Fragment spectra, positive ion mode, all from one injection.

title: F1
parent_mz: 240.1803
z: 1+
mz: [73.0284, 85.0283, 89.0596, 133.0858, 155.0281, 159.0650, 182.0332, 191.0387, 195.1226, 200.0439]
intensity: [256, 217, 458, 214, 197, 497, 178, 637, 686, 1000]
Tentative composition C10H26NO5+. This scan alone may not settle the call. Some main peaks are unassigned, so the spectrum may be mixed. It comes off at 20 s.

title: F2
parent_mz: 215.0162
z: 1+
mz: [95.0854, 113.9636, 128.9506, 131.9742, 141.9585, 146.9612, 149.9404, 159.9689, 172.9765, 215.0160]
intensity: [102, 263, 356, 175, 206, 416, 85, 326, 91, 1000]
Unknown. It comes off at 21 s.

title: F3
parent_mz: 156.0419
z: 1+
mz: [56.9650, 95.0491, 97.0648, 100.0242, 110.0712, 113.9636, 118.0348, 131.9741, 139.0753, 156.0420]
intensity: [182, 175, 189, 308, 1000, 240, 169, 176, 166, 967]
Fragments with one fitting formula: 95.0491 C6H7O+. It comes off at 19 s.

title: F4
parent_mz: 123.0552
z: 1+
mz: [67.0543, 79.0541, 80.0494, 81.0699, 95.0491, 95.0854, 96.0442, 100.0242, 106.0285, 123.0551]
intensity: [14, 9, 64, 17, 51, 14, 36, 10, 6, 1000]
Likely Nicotinamide, NC(=O)c1cccnc1 (C6H6N2O, [M+H]+). It comes off at 20 s.
Candidates for C6H6N2O [M+H]+, with the chance of each: Nicotinamide, NC(=O)c1cccnc1 83%; other 17%
Peak formulas, by exact mass: m/z 67.0543 C5H7+ (CN2O lost); m/z 80.0494 C5H6N+ (HNCO lost); m/z 96.0442 C5H6NO+ (HCN lost); m/z 106.0285 C6H4NO+ (NH3 lost); m/z 123.0551 C6H7N2O+ (precursor)

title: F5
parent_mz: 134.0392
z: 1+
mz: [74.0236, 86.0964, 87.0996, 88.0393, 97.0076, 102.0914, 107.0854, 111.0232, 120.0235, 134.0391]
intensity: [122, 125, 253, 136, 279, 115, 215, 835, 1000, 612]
No confident match or formula. It comes off at 22 s.

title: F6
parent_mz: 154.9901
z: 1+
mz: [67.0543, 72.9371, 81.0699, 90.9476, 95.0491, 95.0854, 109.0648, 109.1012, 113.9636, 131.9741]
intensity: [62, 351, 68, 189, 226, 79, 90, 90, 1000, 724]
Probably not a sample metabolite as such: iron adduct ion, FeC4H7N2O+. It comes off at 22 s.

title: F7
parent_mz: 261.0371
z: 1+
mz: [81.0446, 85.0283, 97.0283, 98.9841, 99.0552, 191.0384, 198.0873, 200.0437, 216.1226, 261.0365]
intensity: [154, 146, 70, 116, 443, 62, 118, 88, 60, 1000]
Mass differences fit C6H10O5 to 98.9841. Fragments with one fitting formula: 99.0552 C4H7N2O+, 97.0283 C5H5O2+, 85.0283 C4H5O2+, 81.0446 C4H5N2+. It comes off at 18 s.

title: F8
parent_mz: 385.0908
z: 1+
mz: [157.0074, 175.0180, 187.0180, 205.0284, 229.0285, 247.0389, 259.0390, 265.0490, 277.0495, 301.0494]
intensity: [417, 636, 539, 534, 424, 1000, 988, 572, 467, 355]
Mass differences fit C6H12O6 to 205.0284. Candidate ion formulas, none certain: C20H17O8+ (score 0.84, explains 86%). If right, neutral C20H16O8, [M+H]+. Under C20H17O8+: assigned ions: 277.0495 C17H9O4+, 265.0490 C16H9O4+. It comes off at 20 s.

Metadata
Source given for the study: built environment
Instrument: Q Exactive
Study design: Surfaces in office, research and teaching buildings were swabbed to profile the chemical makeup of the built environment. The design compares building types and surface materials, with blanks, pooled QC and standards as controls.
Run details: surface location: floor_addIfOfficeOrLab; setting: office building; extract: 50% ethanol; method: C18 positive ESI Q Exactive Plus; material: linoleum surface swab
Title: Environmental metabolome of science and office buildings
